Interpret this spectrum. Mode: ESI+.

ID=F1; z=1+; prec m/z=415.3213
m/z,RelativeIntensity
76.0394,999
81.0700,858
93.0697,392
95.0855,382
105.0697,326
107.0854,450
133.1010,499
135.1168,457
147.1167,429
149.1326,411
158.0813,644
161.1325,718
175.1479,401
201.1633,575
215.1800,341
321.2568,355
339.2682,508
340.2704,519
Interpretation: Ion formula probably C27H43O3+. A better scan would help confirm this. Retention time: 4.5 min.
Peaks: m/z 339.2682 C24H35O+ loss of C3H8O2; m/z 321.2568 C24H33+ loss of C3H10O3; m/z 215.1800 C16H23+; m/z 201.1633 C15H21+; m/z 175.1479 C13H19+; m/z 161.1325 C12H17+; m/z 149.1326 C11H17+; m/z 147.1167 C11H15+; m/z 135.1168 C10H15+; m/z 133.1010 C10H13+; m/z 107.0854 C8H11+; m/z 105.0697 C8H9+; m/z 95.0855 C7H11+; m/z 93.0697 C7H9+; m/z 81.0700 C6H9+
Possible structures for C27H42O3 [M+H]+ (probability): CC(C)=CCCC(C)C1CCC2C3=CC(O)C4C(=O)C(C)(CCC4O)C3CCC21C, p=6%; CC(CC#CC(C)(C)O)C1CCC2C(=CC=C3CC(O)C(C)C(O)C3)CCCC21C, p=5%; something else, p=89%

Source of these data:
Source: Rattus
Mass spectrometer: Q Exactive
Preparation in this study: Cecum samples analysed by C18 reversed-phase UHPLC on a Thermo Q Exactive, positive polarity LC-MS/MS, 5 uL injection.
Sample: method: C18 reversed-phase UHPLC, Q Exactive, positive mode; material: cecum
Dataset: SEED - Rat Cecum
Keywords: SEED, CMI, rat, cecum
Repository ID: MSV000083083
